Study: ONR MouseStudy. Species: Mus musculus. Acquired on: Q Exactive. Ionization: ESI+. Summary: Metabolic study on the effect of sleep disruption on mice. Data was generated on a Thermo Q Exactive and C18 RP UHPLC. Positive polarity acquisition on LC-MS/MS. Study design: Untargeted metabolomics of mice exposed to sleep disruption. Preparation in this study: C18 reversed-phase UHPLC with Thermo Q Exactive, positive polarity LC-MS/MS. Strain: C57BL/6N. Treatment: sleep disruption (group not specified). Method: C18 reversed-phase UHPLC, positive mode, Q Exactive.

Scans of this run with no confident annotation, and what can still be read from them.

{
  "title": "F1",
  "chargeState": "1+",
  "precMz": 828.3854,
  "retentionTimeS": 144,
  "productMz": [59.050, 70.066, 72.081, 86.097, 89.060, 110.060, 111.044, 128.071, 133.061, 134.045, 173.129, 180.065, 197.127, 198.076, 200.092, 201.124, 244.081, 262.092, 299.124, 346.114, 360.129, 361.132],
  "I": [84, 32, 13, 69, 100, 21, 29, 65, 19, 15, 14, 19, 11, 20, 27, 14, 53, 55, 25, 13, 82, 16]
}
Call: Low-mass fragments fit 89.060 C4H9O2+, 86.097 C5H12N+, 72.081 C4H10N+, 70.066 C4H8N+, 59.050 C3H7O+.

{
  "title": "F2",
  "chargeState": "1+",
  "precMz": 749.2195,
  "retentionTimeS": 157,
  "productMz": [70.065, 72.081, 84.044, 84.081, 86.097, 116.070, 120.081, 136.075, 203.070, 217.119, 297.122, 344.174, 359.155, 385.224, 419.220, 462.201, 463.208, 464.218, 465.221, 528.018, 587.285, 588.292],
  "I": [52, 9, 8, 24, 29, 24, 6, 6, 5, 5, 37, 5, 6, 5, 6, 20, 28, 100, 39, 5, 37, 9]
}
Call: Low-mass fragments fit 120.081 C8H10N+, 116.070 C5H10NO2+, 86.097 C5H12N+, 84.081 C5H10N+, 84.044 C4H6NO+, 72.081 C4H10N+, 70.065 C4H8N+.

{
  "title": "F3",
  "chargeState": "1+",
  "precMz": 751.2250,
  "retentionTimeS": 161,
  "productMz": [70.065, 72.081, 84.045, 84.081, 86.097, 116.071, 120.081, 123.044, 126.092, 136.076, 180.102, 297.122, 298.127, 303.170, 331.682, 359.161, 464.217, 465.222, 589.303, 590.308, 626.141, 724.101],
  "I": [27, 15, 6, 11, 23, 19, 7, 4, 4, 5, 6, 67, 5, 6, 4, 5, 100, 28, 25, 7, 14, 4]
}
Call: Low-mass fragments fit 120.081 C8H10N+, 116.071 C5H10NO2+, 86.097 C5H12N+, 84.081 C5H10N+, 84.045 C4H6NO+, 72.081 C4H10N+, 70.065 C4H8N+.

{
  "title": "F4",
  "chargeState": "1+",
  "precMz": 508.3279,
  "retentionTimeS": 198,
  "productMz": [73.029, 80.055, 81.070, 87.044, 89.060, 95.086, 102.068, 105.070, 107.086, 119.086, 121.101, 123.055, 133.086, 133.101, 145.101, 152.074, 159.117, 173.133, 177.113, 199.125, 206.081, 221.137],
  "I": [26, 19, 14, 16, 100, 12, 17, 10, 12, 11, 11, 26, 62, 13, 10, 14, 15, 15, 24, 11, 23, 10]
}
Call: Low-mass fragments fit 173.133 C13H17+, 159.117 C12H15+, 145.101 C11H13+, 119.086 C9H11+, 107.086 C8H11+, 105.070 C8H9+, 95.086 C7H11+, 89.060 C4H9O2+, 87.044 C4H7O2+, 81.070 C6H9+, 73.029 C3H5O2+.

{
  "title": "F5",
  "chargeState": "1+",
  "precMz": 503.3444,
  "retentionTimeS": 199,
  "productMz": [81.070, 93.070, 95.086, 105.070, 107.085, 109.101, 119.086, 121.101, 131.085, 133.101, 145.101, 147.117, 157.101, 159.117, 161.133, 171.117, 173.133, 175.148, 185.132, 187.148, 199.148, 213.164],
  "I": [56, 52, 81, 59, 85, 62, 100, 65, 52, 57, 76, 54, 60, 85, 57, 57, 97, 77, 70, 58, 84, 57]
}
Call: Low-mass fragments fit 173.133 C13H17+, 171.117 C13H15+, 161.133 C12H17+, 159.117 C12H15+, 157.101 C12H13+, 147.117 C11H15+, 145.101 C11H13+, 131.085 C10H11+, 119.086 C9H11+, 109.101 C8H13+, 107.085 C8H11+, 105.070 C8H9+, 95.086 C7H11+, 93.070 C7H9+, 81.070 C6H9+.

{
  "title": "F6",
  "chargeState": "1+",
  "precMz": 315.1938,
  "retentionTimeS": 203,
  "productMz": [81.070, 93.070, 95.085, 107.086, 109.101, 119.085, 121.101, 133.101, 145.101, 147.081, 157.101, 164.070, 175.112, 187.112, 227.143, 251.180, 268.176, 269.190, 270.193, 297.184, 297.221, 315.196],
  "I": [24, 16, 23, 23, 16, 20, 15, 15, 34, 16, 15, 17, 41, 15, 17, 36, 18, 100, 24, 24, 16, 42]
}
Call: Losses from the precursor: H2O to 297.184, CH2O2 to 269.190. Low-mass fragments fit 157.101 C12H13+, 145.101 C11H13+, 119.085 C9H11+, 109.101 C8H13+, 107.086 C8H11+, 95.085 C7H11+, 93.070 C7H9+, 81.070 C6H9+.

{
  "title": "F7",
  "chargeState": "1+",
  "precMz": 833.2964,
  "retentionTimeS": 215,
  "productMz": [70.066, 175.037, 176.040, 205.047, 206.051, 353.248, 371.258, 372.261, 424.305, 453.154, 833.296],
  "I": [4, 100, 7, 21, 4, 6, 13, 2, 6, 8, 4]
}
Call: Ion C42H50NaO16+, likely [M+Na]+ of C42H50O16; structure open. This scan alone may not settle the call.
Fragment ions: 833.296 C42H50NaO16+ precursor | 353.248 C24H33O2+ | 205.047 C9H10NaO4+ | 175.037 C8H8NaO3+
Ranked candidates for C42H50O16 [M+Na]+: 0.16 COc1cc(C(O)C(CO)Oc2c(OC)cc(C3OCC4C(c5cc(OC)c(OC(CO)C(O)c6ccc(O)c(OC)c6)c(OC)c5)OCC34)cc2OC)ccc1O | 0.04 COc1cc(C(O)C(CO)Oc2ccc(C(O)C(CO)Oc3c(OC)cc(C4OCC5C(c6cc(OC)c(O)c(OC)c6)OCC45)cc3OC)cc2OC)ccc1O | 0.03 COc1cc(C(O)C(CO)Oc2c(OC)cc(C(O)C(CO)Oc3c(OC)cc(C4Oc5c(OC)cc(C=CCO)cc5C4CO)cc3OC)cc2OC)ccc1O | 0.03 COc1cc(C(O)C(CO)Oc2c(OC)cc(C3OCC4C(c5cc(OC)c(OC(CO)C(O)c6cccc(O)c6OC)c(OC)c5)OCC34)cc2OC)ccc1O | 0.74 other

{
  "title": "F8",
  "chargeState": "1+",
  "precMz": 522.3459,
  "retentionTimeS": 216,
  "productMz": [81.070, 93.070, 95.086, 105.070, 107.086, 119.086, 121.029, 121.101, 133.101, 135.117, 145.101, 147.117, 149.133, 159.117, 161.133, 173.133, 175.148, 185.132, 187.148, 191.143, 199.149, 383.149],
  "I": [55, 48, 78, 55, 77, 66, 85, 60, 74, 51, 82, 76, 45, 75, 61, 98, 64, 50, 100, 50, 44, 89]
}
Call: Ion formula probably C29H48NO7+.
Fragment ions: 199.149 C15H19+ | 191.143 C13H19O+ | 187.148 C14H19+ | 185.132 C14H17+ | 175.148 C13H19+ | 173.133 C13H17+ | 161.133 C12H17+ | 159.117 C12H15+ | 149.133 C11H17+ | 147.117 C11H15+ | 145.101 C11H13+ | 135.117 C10H15+ | 121.029 C7H5O2+ | 119.086 C9H11+ | 107.086 C8H11+ | 105.070 C8H9+ | 95.086 C7H11+ | 93.070 C7H9+ | 81.070 C6H9+

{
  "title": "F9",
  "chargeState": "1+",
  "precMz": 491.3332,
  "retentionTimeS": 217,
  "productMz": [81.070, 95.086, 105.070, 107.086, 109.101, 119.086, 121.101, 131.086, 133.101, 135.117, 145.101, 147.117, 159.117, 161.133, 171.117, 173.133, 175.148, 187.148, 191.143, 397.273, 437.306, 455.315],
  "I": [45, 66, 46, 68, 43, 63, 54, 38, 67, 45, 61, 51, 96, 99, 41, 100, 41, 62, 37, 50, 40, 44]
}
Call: Ion formula probably C29H47O6+. This ion alone may not settle the call.
Fragment ions: 455.315 C29H43O4+ (loss of 2 H2O) | 437.306 C29H41O3+ (loss of 3 H2O) | 397.273 C26H37O3+ (loss of C3H10O3) | 191.143 C13H19O+ | 187.148 C14H19+ | 175.148 C13H19+ | 173.133 C13H17+ | 171.117 C13H15+ | 161.133 C12H17+ | 159.117 C12H15+ | 147.117 C11H15+ | 145.101 C11H13+ | 135.117 C10H15+ | 131.086 C10H11+ | 119.086 C9H11+ | 109.101 C8H13+ | 107.086 C8H11+ | 105.070 C8H9+ | 95.086 C7H11+ | 81.070 C6H9+

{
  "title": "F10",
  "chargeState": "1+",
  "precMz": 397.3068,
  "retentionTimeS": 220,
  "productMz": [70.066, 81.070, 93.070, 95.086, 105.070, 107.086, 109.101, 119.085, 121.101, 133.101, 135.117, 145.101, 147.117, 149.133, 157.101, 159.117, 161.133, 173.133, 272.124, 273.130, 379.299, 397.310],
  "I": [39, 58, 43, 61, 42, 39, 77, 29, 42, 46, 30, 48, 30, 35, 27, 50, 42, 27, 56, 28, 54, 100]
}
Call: Low-mass fragments fit 173.133 C13H17+, 161.133 C12H17+, 159.117 C12H15+, 157.101 C12H13+, 149.133 C11H17+, 147.117 C11H15+, 145.101 C11H13+, 135.117 C10H15+, 119.085 C9H11+, 109.101 C8H13+, 107.086 C8H11+, 105.070 C8H9+, 95.086 C7H11+, 93.070 C7H9+, 81.070 C6H9+, 70.066 C4H8N+. Ranked ion formulas (unconfirmed): C22H41N2O4+ (85% of fragment height).

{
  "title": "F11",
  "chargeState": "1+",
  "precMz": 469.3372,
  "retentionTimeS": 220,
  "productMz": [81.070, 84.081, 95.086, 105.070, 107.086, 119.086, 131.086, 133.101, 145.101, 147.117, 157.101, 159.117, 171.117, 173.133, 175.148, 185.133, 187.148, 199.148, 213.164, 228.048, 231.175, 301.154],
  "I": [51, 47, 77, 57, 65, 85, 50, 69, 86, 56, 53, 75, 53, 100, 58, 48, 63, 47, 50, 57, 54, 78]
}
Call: Low-mass fragments fit 173.133 C13H17+, 171.117 C13H15+, 159.117 C12H15+, 157.101 C12H13+, 147.117 C11H15+, 145.101 C11H13+, 131.086 C10H11+, 119.086 C9H11+, 107.086 C8H11+, 105.070 C8H9+, 95.086 C7H11+, 84.081 C5H10N+, 81.070 C6H9+.

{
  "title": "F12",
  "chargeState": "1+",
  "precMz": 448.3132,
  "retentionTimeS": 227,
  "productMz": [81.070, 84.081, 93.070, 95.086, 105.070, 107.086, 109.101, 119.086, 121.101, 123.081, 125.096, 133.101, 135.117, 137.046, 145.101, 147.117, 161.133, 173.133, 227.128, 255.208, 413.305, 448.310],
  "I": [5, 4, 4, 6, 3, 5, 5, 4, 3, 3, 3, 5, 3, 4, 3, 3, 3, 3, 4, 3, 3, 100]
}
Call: Low-mass fragments fit 173.133 C13H17+, 161.133 C12H17+, 147.117 C11H15+, 145.101 C11H13+, 135.117 C10H15+, 119.086 C9H11+, 109.101 C8H13+, 107.086 C8H11+, 105.070 C8H9+, 95.086 C7H11+, 93.070 C7H9+, 84.081 C5H10N+, 81.070 C6H9+.

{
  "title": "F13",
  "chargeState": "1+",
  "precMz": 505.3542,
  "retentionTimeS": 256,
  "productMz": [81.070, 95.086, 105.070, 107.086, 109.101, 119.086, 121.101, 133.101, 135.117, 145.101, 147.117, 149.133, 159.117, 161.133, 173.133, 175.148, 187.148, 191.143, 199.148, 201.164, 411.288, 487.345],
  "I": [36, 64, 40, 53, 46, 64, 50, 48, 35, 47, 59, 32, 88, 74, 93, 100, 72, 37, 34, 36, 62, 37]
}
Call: Losses from the precursor: H2O to 487.345. Low-mass fragments fit 173.133 C13H17+, 161.133 C12H17+, 159.117 C12H15+, 149.133 C11H17+, 147.117 C11H15+, 145.101 C11H13+, 135.117 C10H15+, 119.086 C9H11+, 109.101 C8H13+, 107.086 C8H11+, 105.070 C8H9+, 95.086 C7H11+, 81.070 C6H9+.

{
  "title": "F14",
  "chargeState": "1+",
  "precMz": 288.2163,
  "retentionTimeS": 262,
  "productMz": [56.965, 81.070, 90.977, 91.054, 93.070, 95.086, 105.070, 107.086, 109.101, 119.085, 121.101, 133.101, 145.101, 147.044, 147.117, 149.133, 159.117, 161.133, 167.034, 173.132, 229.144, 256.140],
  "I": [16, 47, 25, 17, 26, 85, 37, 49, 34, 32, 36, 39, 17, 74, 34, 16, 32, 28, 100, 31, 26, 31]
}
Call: Composition C15H30NO4+; not identified further. This scan alone may not settle the call.
Fragment ions: 229.144 C12H21O4+ (loss of C3H9N) | 173.132 C13H17+ (loss of C2H13NO4) | 161.133 C12H17+ (loss of C3H13NO4) | 159.117 C12H15+ (loss of C3H15NO4) | 149.133 C11H17+ (loss of C4H13NO4) | 147.117 C11H15+ (loss of C4H15NO4) | 145.101 C11H13+ (loss of C4H17NO4) | 119.085 C9H11+ (loss of C6H19NO4) | 109.101 C8H13+ (loss of C7H17NO4) | 107.086 C8H11+ (loss of C7H19NO4) | 105.070 C8H9+ (loss of C7H21NO4) | 95.086 C7H11+ (loss of C8H19NO4) | 93.070 C7H9+ (loss of C8H21NO4) | 91.054 C7H7+ (loss of C8H23NO4) | 81.070 C6H9+

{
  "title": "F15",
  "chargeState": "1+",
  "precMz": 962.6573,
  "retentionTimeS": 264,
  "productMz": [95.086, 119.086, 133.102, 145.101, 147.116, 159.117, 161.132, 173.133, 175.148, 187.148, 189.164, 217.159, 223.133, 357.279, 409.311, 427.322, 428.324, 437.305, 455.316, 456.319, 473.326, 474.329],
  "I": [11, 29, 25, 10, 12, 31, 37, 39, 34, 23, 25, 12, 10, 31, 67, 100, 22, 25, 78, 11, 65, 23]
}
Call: Ion formula probably C54H92NO13+.
Fragment ions: 473.326 C29H45O5+ | 455.316 C29H43O4+ | 437.305 C29H41O3+ | 427.322 C28H43O3+ | 409.311 C28H41O2+ | 357.279 C24H37O2+ | 223.133 C13H19O3+ | 217.159 C15H21O+ | 189.164 C14H21+ | 187.148 C14H19+ | 175.148 C13H19+ | 173.133 C13H17+ | 161.132 C12H17+ | 159.117 C12H15+ | 147.116 C11H15+ | 145.101 C11H13+ | 119.086 C9H11+ | 95.086 C7H11+

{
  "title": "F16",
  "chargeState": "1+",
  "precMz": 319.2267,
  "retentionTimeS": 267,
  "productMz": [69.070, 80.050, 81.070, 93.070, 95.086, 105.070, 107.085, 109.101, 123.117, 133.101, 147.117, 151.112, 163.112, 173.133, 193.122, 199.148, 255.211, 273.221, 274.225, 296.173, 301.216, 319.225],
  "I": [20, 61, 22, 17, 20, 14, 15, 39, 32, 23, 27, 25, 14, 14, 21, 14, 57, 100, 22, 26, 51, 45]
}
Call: Ion C20H31O3+, likely [M+H]+ of C20H30O3; structure open. Class: Prenol lipids.
Fragment ions: 319.225 C20H31O3+ precursor | 301.216 C20H29O2+ (loss of H2O) | 273.221 C19H29O+ (loss of CH2O2) | 255.211 C19H27+ (loss of CH2O2 + H2O) | 199.148 C15H19+ (loss of C5H12O3) | 193.122 C12H17O2+ (loss of C8H14O) | 173.133 C13H17+ (loss of C7H14O3) | 163.112 C11H15O+ (loss of C9H16O2) | 151.112 C10H15O+ (loss of C10H16O2) | 147.117 C11H15+ (loss of C9H16O3) | 123.117 C9H15+ (loss of C11H16O3) | 109.101 C8H13+ | 107.085 C8H11+ | 105.070 C8H9+ | 95.086 C7H11+ | 93.070 C7H9+ | 81.070 C6H9+ | 69.070 C5H9+
Ranked candidates: 0.12 Isosteviol, CC12CCC3C(CCC4C(C)(C(=O)O)CCCC34C)(CC1=O)C2 as [M+H]+ | 0.09 Steviol, C=C1CC23CCC4C(C)(C(=O)O)CCCC4(C)C2CCC1(O)C3 as [M+H]+ | 0.07 C=C1CCC2C(C)(C(=O)O)CCCC2(C)C1CCC(=CCO)CO as [M+H-H2O]+ | 0.05 CC(C)C1=CC2(O)CCC3C(C)(C)CCCC34C(=O)OC24CC1 as [M+H]+ | 0.67 other

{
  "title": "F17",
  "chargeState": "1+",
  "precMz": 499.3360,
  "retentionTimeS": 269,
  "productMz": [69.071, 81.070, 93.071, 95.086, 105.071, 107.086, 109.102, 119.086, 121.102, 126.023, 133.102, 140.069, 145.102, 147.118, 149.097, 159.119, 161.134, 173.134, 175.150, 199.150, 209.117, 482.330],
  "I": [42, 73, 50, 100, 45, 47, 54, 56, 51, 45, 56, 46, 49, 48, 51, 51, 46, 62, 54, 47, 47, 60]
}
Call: Low-mass fragments fit 147.118 C11H15+, 145.102 C11H13+, 119.086 C9H11+, 109.102 C8H13+, 107.086 C8H11+, 105.071 C8H9+, 95.086 C7H11+, 93.071 C7H9+, 81.070 C6H9+, 69.071 C5H9+.

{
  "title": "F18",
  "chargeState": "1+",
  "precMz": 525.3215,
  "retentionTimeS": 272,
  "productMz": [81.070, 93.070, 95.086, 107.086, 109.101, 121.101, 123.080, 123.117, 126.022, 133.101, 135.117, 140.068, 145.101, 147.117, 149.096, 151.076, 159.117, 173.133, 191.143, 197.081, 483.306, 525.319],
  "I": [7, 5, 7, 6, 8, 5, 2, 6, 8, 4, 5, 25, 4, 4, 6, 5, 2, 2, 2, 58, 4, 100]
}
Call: Ion formula probably C30H46NaO6+.
Fragment ions: 525.319 C30H46NaO6+ precursor | 483.306 C28H44NaO5+ (loss of C2H2O) | 197.081 C10H13O4+ | 191.143 C13H19O+ | 159.117 C12H15+ | 151.076 C9H11O2+ | 149.096 C10H13O+ | 147.117 C11H15+ | 145.101 C11H13+ | 135.117 C10H15+ | 123.117 C9H15+ | 109.101 C8H13+ | 107.086 C8H11+ | 95.086 C7H11+ | 93.070 C7H9+ | 81.070 C6H9+

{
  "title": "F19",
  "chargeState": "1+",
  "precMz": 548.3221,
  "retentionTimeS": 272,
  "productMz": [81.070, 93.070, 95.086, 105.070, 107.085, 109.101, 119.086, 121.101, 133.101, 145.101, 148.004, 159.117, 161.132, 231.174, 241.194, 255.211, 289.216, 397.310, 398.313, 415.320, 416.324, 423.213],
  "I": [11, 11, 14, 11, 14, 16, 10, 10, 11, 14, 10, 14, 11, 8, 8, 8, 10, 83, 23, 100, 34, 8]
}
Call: Ion formula probably C27H50NO8S+. This scan alone may not settle the call.

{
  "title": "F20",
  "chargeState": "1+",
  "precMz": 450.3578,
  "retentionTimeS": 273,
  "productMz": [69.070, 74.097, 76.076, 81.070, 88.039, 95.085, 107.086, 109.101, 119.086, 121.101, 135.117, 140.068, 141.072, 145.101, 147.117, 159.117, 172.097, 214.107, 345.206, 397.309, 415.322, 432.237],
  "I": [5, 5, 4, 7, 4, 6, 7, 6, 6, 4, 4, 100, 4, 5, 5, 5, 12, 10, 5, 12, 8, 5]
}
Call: Ion formula probably C27H48NO4+. Much of the strong signal is not assigned to this ion.

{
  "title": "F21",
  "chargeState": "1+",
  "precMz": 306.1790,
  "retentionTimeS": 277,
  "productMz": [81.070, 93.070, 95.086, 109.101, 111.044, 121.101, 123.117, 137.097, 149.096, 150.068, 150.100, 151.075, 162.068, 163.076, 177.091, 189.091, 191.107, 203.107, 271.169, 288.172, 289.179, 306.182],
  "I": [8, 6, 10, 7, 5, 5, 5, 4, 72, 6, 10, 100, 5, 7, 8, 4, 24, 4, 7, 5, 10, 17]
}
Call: Ion formula probably C16H24N3O3+.
Fragment ions: 306.182 C16H24N3O3+ precursor | 288.172 C16H22N3O2+ (loss of H2O) | 203.107 C13H15O2+ (loss of C3H9N3O) | 191.107 C12H15O2+ (loss of C4H9N3O) | 189.091 C12H13O2+ (loss of C4H11N3O) | 177.091 C11H13O2+ (loss of C5H11N3O) | 163.076 C10H11O2+ (loss of C6H13N3O) | 151.075 C9H11O2+ (loss of C7H13N3O) | 149.096 C10H13O+ (loss of C6H11N3O2) | 137.097 C9H13O+ (loss of C7H11N3O2) | 123.117 C9H15+ (loss of C7H9N3O3) | 111.044 C6H7O2+ (loss of C10H17N3O) | 109.101 C8H13+ (loss of C8H11N3O3) | 95.086 C7H11+ | 93.070 C7H9+ | 81.070 C6H9+

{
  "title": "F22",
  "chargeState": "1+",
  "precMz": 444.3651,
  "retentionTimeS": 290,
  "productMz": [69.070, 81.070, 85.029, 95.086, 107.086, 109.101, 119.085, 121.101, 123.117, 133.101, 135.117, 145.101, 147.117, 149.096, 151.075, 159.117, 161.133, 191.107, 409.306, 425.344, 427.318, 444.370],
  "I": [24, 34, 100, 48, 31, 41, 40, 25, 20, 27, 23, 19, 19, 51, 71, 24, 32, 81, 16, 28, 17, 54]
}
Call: Ion formula probably C25H50NO5+. The call may need more than this one scan.
Fragment ions: 444.370 C25H50NO5+ precursor | 191.107 C12H15O2+ | 161.133 C12H17+ | 159.117 C12H15+ | 151.075 C9H11O2+ | 149.096 C10H13O+ | 147.117 C11H15+ | 145.101 C11H13+ | 135.117 C10H15+ | 123.117 C9H15+ | 119.085 C9H11+ | 109.101 C8H13+ | 107.086 C8H11+ | 95.086 C7H11+ | 85.029 C4H5O2+ | 81.070 C6H9+ | 69.070 C5H9+

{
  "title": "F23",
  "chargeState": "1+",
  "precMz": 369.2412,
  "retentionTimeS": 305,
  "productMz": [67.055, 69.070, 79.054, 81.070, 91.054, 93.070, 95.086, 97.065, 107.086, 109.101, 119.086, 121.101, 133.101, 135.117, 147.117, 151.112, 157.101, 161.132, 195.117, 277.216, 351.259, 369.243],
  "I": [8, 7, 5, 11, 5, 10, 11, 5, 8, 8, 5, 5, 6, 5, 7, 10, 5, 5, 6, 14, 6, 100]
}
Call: Ion formula probably C24H33O3+. This scan alone may not settle the call.
Fragment ions: 369.243 C24H33O3+ precursor | 277.216 C18H29O2+ (loss of C6H4O) | 195.117 C15H15+ (loss of C9H18O3) | 161.132 C12H17+ | 157.101 C12H13+ | 151.112 C10H15O+ | 147.117 C11H15+ | 135.117 C10H15+ | 119.086 C9H11+ | 109.101 C8H13+ | 107.086 C8H11+ | 97.065 C6H9O+ | 95.086 C7H11+ | 93.070 C7H9+ | 91.054 C7H7+ | 81.070 C6H9+ | 79.054 C6H7+ | 69.070 C5H9+ | 67.055 C5H7+

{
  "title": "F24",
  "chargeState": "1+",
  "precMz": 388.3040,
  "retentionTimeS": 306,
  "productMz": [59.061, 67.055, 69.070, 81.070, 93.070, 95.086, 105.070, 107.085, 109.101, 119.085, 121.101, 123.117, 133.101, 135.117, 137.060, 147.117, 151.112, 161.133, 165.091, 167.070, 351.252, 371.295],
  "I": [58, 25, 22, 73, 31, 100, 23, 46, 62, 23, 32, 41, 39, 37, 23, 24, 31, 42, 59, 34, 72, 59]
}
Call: Low-mass fragments fit 161.133 C12H17+, 147.117 C11H15+, 135.117 C10H15+, 123.117 C9H15+, 119.085 C9H11+, 109.101 C8H13+, 107.085 C8H11+, 105.070 C8H9+, 95.086 C7H11+, 93.070 C7H9+, 81.070 C6H9+, 69.070 C5H9+, 67.055 C5H7+, 59.061 C2H7N2+. Ranked ion formulas (unconfirmed): C21H42NO5+ (82% of fragment height).
